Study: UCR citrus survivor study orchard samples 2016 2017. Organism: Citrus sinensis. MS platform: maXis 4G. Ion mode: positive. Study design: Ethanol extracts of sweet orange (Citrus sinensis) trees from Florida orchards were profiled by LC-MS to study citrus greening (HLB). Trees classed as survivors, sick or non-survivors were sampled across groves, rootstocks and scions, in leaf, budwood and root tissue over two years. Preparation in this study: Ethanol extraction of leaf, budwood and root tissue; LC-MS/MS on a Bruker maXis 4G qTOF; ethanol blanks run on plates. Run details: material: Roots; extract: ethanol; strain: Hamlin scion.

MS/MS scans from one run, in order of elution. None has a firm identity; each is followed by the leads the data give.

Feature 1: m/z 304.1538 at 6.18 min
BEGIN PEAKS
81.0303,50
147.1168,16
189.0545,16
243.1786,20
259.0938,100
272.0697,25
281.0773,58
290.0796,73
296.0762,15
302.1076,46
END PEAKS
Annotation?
Tentative composition C17H22NO4+. Some main peaks are unassigned, so the spectrum may be mixed.

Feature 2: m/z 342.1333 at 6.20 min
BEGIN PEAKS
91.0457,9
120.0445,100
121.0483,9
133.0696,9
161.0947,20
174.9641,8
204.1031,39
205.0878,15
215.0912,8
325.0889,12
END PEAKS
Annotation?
Tentative composition C19H20NO5+.
Peak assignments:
  120.0445: C7H6NO+
  161.0947: C11H13O+
  204.1031: C12H14NO2+
  215.0912: C10H15O5+

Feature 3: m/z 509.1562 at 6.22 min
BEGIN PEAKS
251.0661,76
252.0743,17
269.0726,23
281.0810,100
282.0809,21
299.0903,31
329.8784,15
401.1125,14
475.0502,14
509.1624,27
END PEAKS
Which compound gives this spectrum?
Likely formula C29H26O7 ([M+Na]+, ion C29H26NaO7+). A better scan would help confirm this.
Peak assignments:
  251.0661: C14H12NaO3+
  281.0810: C17H13O4+

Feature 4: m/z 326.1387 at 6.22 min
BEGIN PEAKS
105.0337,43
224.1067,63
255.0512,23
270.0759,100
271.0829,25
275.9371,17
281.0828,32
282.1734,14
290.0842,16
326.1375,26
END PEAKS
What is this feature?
Tentative composition C19H20NO4+.
Chance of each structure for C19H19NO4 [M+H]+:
  Buxifoliadine C, COc1cc2[nH]c3c(O)cccc3c(=O)c2c(O)c1CC=C(C)C: 10%
  Glycocitrine-I, CC(C)=CCc1c(O)cc(O)c2c(=O)c3cccc(O)c3n(C)c12: 6%
  COC(=O)c1cc(O)c2[nH]c3ccc(O)c(CC=C(C)C)c3c2c1: 3%
  something else: 81%
Peak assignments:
  105.0337: C7H5O+
  224.1067: C15H14NO+
  270.0759: C15H12NO4+ (loss of C4H8)
  326.1375: C19H20NO4+ precursor

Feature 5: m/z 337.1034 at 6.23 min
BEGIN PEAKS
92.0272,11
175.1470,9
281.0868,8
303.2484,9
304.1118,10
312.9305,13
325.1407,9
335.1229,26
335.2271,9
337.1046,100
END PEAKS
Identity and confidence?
Tentative composition C18H18NaO5+. This ion alone may not settle the call.

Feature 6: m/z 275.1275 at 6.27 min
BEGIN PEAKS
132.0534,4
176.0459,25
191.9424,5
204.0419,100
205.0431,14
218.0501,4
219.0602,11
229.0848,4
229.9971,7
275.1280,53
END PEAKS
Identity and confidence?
Likely formula C16H18O4 ([M+H]+, ion C16H19O4+). A better scan would help confirm this.
Chance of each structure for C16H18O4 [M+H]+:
  Coumurrayin, COc1cc(OC)c2ccc(=O)oc2c1CC=C(C)C: 9%
  O-Methylcedrelopsin, COc1cc2ccc(=O)oc2c(CC=C(C)C)c1OC: 6%
  5,6-dimethoxy-8-(3-methylbut-2-enyl)chromen-2-one, COc1cc(CC=C(C)C)c2oc(=O)ccc2c1OC: 5%
  6,7-dimethoxy-5-prenyl coumarin, COc1cc2oc(=O)ccc2c(CC=C(C)C)c1OC: 3%
  something else: 77%
Peak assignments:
  229.0848: C14H13O3+ (loss of C2H6O)
  275.1280: C16H19O4+ precursor

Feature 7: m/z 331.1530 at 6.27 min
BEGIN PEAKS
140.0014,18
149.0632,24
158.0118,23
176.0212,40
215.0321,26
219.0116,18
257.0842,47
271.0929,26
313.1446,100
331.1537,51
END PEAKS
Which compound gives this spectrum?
Tentative composition C19H23O5+. Some main peaks are unassigned, so the spectrum may be mixed.

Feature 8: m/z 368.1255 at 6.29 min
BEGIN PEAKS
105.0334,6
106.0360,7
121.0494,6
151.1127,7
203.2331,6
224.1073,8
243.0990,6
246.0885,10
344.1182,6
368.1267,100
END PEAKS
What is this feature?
Tentative composition C22H19NNaO3+. This ion alone may not settle the call.

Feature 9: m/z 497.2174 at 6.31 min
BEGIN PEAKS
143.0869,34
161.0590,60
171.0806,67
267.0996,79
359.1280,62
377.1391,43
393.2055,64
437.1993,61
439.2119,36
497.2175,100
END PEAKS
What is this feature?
Tentative composition C28H33O8+.
Peak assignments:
  161.0590: C10H9O2+
  171.0806: C12H11O+
  267.0996: C17H15O3+
  377.1391: C23H21O5+
  393.2055: C25H29O4+
  439.2119: C26H31O6+ (loss of C2H2O2)
  497.2175: C28H33O8+ precursor

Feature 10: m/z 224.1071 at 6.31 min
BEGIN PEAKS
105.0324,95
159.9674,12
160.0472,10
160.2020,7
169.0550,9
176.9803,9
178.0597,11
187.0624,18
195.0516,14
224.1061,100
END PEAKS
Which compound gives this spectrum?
Tentative composition C15H14NO+. A better scan would help confirm this.
Peak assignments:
  105.0324: C7H5O+
  224.1061: C15H14NO+ precursor

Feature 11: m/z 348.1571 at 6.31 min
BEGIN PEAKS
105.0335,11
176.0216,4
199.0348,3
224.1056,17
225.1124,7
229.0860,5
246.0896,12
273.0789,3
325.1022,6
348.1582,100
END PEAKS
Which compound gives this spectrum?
Likely formula C20H23NO3 ([M+Na]+, ion C20H23NNaO3+). A better scan would help confirm this.
Peak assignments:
  105.0335: C7H5O+
  199.0348: C10H8NaO3+
  229.0860: C14H13O3+
  348.1582: C20H23NNaO3+ precursor

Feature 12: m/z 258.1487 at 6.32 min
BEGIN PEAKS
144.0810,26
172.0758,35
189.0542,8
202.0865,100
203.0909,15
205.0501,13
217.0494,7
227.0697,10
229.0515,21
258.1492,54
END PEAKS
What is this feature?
Tentative composition C16H20NO2+. A better scan would help confirm this.
Peak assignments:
  144.0810: C10H10N+
  172.0758: C11H10NO+ (loss of C5H10O)
  202.0865: C12H12NO2+ (loss of C4H8)
  258.1492: C16H20NO2+ precursor

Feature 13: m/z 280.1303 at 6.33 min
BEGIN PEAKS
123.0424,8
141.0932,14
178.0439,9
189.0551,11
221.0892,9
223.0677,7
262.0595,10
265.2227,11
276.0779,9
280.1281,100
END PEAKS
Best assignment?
Composition C16H19NNaO2+; not identified further. This ion alone may not settle the call.

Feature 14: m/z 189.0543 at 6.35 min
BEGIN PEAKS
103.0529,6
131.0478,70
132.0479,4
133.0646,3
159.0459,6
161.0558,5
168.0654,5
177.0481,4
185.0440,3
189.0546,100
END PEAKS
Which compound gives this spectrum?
Tentative composition C11H9O3+. A better scan would help confirm this.
Peak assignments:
  103.0529: C8H7+ (loss of C3H2O3)
  131.0478: C9H7O+ (loss of C2H2O2)
  133.0646: C9H9O+ (loss of C2O2)
  189.0546: C11H9O3+ precursor

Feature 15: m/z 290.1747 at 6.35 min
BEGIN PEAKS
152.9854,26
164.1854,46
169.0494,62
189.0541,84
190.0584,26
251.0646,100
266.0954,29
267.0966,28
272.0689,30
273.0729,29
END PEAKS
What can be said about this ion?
Tentative composition C17H24NO3+. A better scan would help confirm this. Some main peaks are unassigned, so the spectrum may be mixed.
